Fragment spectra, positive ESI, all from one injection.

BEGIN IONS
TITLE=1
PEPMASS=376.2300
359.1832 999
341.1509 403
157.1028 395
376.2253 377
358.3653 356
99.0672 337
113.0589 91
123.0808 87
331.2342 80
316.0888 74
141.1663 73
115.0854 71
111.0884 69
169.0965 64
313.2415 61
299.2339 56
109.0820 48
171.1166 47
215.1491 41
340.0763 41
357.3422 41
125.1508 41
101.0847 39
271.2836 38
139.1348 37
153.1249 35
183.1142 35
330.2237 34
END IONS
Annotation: Small ions: 169.0965 C8H13N2O2+, 123.0808 C8H11O+. RT 135 s.

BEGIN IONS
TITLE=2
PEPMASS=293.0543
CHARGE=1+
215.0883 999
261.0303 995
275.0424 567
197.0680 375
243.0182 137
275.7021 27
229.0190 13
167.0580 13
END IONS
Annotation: Reads as inorganic or metal-containing ion. A better scan would help confirm this. (p = 0.78). RT 139 s.

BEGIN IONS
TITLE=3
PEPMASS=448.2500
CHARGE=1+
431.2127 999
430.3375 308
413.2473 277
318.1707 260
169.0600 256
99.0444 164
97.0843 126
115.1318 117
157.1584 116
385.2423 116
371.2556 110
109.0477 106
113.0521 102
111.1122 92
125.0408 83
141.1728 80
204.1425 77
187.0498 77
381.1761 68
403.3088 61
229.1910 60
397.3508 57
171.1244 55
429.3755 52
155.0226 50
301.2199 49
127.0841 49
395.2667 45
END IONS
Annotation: Small ions: 169.0600 C7H9N2O3+, 157.1584 C10H21O+, 99.0444 C5H7O2+. RT 132 s.

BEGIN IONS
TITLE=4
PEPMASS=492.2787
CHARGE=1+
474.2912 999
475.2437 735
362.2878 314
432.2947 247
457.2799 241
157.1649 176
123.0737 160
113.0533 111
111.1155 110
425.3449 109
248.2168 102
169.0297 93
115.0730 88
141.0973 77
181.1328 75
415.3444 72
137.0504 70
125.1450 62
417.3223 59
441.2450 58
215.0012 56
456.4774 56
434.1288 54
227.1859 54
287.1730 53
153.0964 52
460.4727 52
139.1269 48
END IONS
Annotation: Ion formula C23H42NO10+; adduct and structure open. A better scan would help confirm this. RT 129 s.

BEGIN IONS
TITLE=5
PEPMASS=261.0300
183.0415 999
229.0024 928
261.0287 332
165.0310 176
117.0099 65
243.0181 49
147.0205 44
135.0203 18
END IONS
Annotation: Reads as metal adduct ion. (p = 0.72). RT 140 s.

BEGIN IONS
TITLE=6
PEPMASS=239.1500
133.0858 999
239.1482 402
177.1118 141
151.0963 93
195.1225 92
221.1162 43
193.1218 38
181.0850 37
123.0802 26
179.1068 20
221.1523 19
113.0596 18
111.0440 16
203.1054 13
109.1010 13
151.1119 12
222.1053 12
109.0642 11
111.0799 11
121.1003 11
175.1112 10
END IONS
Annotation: Small ions: 151.0963 C6H15O4+, 133.0858 C6H13O3+. RT 150 s.

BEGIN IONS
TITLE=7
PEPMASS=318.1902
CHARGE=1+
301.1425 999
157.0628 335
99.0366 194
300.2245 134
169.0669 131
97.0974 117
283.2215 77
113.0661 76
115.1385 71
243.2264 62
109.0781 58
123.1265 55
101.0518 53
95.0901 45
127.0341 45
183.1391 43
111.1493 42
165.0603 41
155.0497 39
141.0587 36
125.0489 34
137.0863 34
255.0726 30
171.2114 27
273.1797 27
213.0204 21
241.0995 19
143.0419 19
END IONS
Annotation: Ion formula C15H28NO6+; adduct and structure open. A better scan would help confirm this. Much of the strong signal is not assigned to this ion. RT 127 s.

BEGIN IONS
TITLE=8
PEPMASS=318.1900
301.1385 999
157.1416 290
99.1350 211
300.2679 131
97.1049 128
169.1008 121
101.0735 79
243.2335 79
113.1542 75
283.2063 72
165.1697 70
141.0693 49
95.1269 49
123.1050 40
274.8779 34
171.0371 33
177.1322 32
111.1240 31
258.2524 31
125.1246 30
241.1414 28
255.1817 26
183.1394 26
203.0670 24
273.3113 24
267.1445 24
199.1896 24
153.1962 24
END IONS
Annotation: Tentative composition C15H28NO6+. A better scan would help confirm this. Much of the strong signal is not assigned to this ion. RT 150 s.

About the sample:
Organism: Homo sapiens
Acquired on: LTQ Velos ETD
Study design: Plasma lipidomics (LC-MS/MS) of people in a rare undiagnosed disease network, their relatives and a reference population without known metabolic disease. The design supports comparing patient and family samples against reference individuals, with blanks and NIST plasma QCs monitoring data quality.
Method: LC-MS/MS lipidomics positive mode
Material: blood plasma
Clinical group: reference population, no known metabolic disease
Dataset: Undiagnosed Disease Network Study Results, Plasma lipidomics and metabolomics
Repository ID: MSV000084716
